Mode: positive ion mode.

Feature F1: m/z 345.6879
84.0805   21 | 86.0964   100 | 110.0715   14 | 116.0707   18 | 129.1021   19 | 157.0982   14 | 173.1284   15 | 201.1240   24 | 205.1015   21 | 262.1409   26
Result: By mass alone: 116.0707 C5H10NO2+, 86.0964 C5H12N+, 84.0805 C5H10N+. RT 0.7 min.

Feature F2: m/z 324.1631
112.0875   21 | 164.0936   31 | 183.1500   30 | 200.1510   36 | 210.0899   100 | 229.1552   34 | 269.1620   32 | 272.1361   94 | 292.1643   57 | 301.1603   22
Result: No annotation. RT 0.7 min.

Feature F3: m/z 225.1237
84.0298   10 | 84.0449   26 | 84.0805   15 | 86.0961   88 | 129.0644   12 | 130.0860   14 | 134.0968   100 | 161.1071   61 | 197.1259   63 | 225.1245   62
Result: C11H17N2O3+; most likely C11H16N2O3 as [M+H]+. No structure assigned. Likely class: Carboxylic acids and derivatives. Confidence 0.77. RT 1.2 min.
Assigned peaks: 84.0449: C4H6NO+ loss of C7H11NO2; 84.0805: C5H10N+ loss of C6H7NO3; 86.0961: C5H12N+ loss of C6H5NO3; 130.0860: C6H12NO2+ loss of C5H5NO; 134.0968: C9H12N+ loss of C2H5NO3; 161.1071: C10H13N2+ loss of CH2O2 + H2O; 225.1245: C11H17N2O3+ precursor

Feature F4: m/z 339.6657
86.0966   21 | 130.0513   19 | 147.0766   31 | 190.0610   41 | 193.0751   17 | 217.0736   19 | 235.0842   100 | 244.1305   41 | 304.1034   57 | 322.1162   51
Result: By mass alone: 86.0966 C5H12N+. RT 1.3 min.

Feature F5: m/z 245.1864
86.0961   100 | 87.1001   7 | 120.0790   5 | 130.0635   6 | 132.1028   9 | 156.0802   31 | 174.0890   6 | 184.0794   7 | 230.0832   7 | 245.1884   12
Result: Likely Leucylleucine, CC(C)CC(N)C(=O)NC(CC(C)C)C(=O)O or a close isomer (C12H24N2O3, [M+H]+). Likely class: Carboxylic acids and derivatives. Confidence 0.74. RT 1.4 min.
Assigned peaks: 86.0961: C5H12N+ loss of C7H13NO3; 132.1028: C6H14NO2+ loss of C6H11NO; 245.1884: C12H25N2O3+ precursor

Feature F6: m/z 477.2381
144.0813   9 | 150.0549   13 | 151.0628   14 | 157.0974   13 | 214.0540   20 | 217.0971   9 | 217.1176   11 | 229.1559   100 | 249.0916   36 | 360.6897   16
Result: C20H37N4O7S+; most likely C20H36N4O7S as [M+H]+. No structure assigned. This scan alone may not settle the call. Confidence 0.83. RT 1.4 min.
Possible structures for C20H36N4O7S [M+H]+ (probability): CCC(C)C(NC(=O)C1CCCN1C(=O)C(CCS(C)=O)NC(=O)C(N)C(C)O)C(=O)O (in silico) (0.07); CC(C)CC(NC(=O)C1CCCN1C(=O)C(CCS(C)=O)NC(=O)C(N)C(C)O)C(=O)O (in silico) (0.03); none of these (0.90)
Assigned peaks: 144.0813: C10H10N+; 150.0549: C8H8NO2+; 151.0628: C8H9NO2+•; 157.0974: C7H13N2O2+; 214.0540: C9H12NO3S+; 217.0971: C12H13N2O2+; 217.1176: C9H17N2O4+; 229.1559: C11H21N2O3+

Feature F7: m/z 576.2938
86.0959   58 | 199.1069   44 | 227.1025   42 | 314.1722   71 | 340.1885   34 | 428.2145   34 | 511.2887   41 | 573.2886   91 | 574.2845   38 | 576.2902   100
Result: By mass alone: 86.0959 C5H12N+. RT 1.5 min.

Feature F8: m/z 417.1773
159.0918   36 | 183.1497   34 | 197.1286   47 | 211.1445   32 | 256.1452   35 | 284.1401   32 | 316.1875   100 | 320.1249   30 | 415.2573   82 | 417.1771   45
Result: Likely O=C(O)CC(NC(=O)C(Cc1c[nH]c2ccccc12)NC(=O)C1CCCN1)C(=O)O or a close isomer (C20H24N4O6, [M+H]+). Confidence 0.76. RT 1.5 min.
Possible structures for C20H24N4O6 [M+H]+ (probability): O=C(O)CC(NC(=O)C(Cc1c[nH]c2ccccc12)NC(=O)C1CCCN1)C(=O)O (0.76); none of these (0.24)
Assigned peaks: 159.0918: C10H11N2+; 183.1497: C10H19N2O+; 197.1286: C10H17N2O2+; 211.1445: C11H19N2O2+; 256.1452: C15H18N3O+ loss of C5H7NO5; 284.1401: C16H18N3O2+ loss of C4H7NO4; 316.1875: C17H24N4O2+•; 320.1249: C15H18N3O5+ loss of C5H7NO; 417.1771: C20H25N4O6+ precursor

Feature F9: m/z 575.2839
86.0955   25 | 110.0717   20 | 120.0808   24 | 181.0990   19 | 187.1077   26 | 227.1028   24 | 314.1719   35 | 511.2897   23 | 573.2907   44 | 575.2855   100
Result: Ion formula C27H39N6O8+; adduct and structure open. Likely class: Polypeptides. This scan alone may not settle the call. Confidence 0.95. RT 1.5 min.
Assigned peaks: 86.0955: C5H12N+; 110.0717: C5H8N3+; 120.0808: C8H10N+; 187.1077: C8H15N2O3+; 314.1719: C14H24N3O5+; 575.2855: C27H39N6O8+ precursor

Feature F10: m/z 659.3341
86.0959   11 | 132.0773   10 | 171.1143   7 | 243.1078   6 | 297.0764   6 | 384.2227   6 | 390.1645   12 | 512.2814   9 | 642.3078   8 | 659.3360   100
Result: Neutral losses: NH3 to 642.3078. By mass alone: 86.0959 C5H12N+. RT 1.5 min.

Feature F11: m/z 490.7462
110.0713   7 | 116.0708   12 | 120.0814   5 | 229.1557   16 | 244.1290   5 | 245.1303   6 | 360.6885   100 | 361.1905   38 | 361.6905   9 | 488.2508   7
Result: By mass alone: 120.0814 C8H10N+, 116.0708 C5H10NO2+. RT 1.6 min.

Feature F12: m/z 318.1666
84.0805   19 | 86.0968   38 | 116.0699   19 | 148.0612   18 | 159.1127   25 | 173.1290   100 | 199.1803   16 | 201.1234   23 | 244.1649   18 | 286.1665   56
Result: Best ion formula, uncertain: C13H24N3O6+. Possibly formed in the source. Confidence 0.82. RT 1.7 min.
Assigned peaks: 84.0805: C5H10N+; 86.0968: C5H12N+; 116.0699: C5H10NO2+; 148.0612: C5H10NO4+ loss of C8H14N2O2; 159.1127: C7H15N2O2+ loss of C6H9NO4; 173.1290: C8H17N2O2+ loss of C5H7NO4; 199.1803: C11H23N2O+ loss of C2HNO5; 201.1234: C9H17N2O3+ loss of C4H7NO3; 244.1649: C11H22N3O3+ loss of C2H2O3

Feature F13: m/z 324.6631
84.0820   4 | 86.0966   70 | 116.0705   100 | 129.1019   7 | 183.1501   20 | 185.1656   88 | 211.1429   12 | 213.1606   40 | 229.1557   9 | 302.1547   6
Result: By mass alone: 116.0705 C5H10NO2+, 86.0966 C5H12N+. RT 1.9 min.

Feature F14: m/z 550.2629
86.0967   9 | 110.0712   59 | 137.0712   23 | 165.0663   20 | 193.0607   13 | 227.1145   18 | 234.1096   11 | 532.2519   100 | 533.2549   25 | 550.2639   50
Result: Neutral losses: H2O to 532.2519. By mass alone: 86.0967 C5H12N+. Ranked ion formulas (unconfirmed): C23H40N3O12+, score 0.13. RT 2.2 min.

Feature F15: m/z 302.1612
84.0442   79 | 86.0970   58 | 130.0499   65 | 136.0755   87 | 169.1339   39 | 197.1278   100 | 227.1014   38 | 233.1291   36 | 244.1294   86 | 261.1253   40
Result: By mass alone: 130.0499 C5H8NO3+, 86.0970 C5H12N+, 84.0442 C4H6NO+. RT 2.2 min.

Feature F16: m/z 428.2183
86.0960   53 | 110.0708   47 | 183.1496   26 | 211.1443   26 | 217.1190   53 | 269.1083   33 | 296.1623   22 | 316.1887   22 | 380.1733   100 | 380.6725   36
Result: By mass alone: 110.0708 C5H8N3+, 86.0960 C5H12N+. Ranked ion formulas (unconfirmed): C23H30N3O5+, score 0.21. RT 2.3 min.

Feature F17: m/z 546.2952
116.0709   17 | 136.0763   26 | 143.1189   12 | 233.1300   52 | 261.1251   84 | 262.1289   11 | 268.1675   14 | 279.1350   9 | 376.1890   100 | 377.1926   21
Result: [M+H]+ of C27H39N5O7; a weak lead is CC(N)C(=O)NC(C(=O)N1CCCC1C(=O)NC(Cc1ccc(O)cc1)C(=O)N1CCCC1C(=O)O)C(C)C or something close to it. Likely class: Polypeptides. Confidence 0.61. RT 2.4 min.
Possible structures for C27H39N5O7 [M+H]+ (probability): CC(N)C(=O)NC(C(=O)N1CCCC1C(=O)NC(Cc1ccc(O)cc1)C(=O)N1CCCC1C(=O)O)C(C)C (0.61); none of these (0.39)
Assigned peaks: 116.0709: C5H10NO2+; 136.0763: C8H10NO+; 143.1189: C7H15N2O+; 233.1300: C13H17N2O2+; 261.1251: C14H17N2O3+; 279.1350: C14H19N2O4+

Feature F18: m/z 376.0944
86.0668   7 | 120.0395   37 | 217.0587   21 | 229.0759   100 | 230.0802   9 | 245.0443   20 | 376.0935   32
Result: Ranked ion formulas (unconfirmed): C15H17F3N3O3S+, score 0.68. The first would be C15H16F3N3O3S as [M+H]+. RT 2.6 min.

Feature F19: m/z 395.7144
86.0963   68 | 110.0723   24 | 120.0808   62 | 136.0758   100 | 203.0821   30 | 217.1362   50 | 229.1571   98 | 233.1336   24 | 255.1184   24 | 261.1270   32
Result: By mass alone: 120.0808 C8H10N+, 86.0963 C5H12N+. RT 2.8 min.

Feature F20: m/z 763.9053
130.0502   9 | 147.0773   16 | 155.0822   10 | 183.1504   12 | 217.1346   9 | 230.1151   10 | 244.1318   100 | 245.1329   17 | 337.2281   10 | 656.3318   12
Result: By mass alone: 130.0502 C5H8NO3+. RT 2.8 min.

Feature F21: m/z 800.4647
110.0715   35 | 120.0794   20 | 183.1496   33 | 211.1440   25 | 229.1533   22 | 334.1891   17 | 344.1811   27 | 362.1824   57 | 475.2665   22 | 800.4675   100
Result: Not annotated. RT 2.9 min.

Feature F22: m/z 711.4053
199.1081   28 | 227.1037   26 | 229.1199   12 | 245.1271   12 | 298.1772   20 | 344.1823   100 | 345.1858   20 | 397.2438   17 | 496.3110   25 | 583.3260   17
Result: Unknown. RT 2.9 min.

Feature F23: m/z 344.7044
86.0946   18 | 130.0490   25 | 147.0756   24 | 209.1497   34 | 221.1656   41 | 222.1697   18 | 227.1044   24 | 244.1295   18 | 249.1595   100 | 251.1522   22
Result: No annotation. RT 3.2 min.

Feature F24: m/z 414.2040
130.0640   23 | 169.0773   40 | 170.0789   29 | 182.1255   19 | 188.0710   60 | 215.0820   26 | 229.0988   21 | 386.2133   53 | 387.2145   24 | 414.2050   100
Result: Best ion formula, uncertain: C22H28N3O5+. RT 3.3 min.

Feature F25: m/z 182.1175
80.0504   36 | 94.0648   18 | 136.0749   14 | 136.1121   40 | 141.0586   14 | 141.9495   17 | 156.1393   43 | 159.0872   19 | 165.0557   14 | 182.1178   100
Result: C10H16NO2+; most likely C10H15NO2 as [M+H]+. No structure assigned. RT 3.4 min.

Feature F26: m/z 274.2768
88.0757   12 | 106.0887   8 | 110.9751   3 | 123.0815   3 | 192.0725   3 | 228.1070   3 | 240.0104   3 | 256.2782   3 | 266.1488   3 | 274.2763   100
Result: Ion formula C16H36NO2+; adduct and structure open. This scan alone may not settle the call. RT 3.6 min.

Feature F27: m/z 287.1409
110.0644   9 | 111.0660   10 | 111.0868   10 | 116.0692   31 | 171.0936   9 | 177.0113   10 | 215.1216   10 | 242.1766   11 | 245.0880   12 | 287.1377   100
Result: Best ion formula, uncertain: C16H19N2O3+. This scan alone may not settle the call. RT 3.7 min.

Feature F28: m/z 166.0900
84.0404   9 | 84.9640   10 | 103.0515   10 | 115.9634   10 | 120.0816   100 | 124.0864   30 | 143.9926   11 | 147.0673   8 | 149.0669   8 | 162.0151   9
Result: Unassigned. RT 3.8 min.

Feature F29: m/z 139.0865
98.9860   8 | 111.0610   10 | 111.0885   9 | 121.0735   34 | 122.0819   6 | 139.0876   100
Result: C7H11N2O+; most likely C7H10N2O as [M+H]+. No structure assigned. RT 4.0 min.

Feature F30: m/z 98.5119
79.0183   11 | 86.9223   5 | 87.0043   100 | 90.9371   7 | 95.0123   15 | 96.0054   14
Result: No annotation. RT 4.4 min.

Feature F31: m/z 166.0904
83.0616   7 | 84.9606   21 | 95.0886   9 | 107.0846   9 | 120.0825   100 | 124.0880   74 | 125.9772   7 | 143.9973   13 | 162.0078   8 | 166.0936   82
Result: No confident match or formula. RT 4.9 min.

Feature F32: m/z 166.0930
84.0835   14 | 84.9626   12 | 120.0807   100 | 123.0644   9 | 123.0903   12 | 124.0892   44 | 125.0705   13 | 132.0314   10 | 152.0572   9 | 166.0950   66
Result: Unassigned. RT 4.9 min.

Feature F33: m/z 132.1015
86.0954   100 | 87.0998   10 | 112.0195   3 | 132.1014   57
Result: C6H14NO2+; most likely C6H13NO2 as [M+H]+. No structure assigned. Likely class: Carboxylic acids and derivatives. This scan alone may not settle the call. Confidence 0.91. RT 5.7 min.
Possible structures for C6H13NO2 [M+H]+ (probability): Leucine, CC(C)CC(N)C(=O)O (0.45); Isoleucine, CCC(C)C(N)C(=O)O (0.06); none of these (0.49)
Assigned peaks: 86.0954: C5H12N+ loss of CH2O2; 132.1014: C6H14NO2+ precursor

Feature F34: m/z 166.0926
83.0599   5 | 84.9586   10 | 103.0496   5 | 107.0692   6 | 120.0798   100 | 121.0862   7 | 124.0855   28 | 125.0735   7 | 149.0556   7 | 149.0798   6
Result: By mass alone: 83.0599 C4H7N2+. RT 5.9 min.

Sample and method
Species: Escherichia coli
Instrument: maXis 4G
Study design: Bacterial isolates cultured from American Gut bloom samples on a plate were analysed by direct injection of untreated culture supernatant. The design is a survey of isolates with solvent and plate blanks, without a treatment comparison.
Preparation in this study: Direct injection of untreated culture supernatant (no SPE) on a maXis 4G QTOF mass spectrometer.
Method: direct injection, maXis 4G
Material: culture supernatant
Extract: untreated, no SPE
Setting: American Gut bloom isolates
Dataset: AMG Bloom Attack untreated supernatant
Keywords: bloom, bacteria, cultures
MassIVE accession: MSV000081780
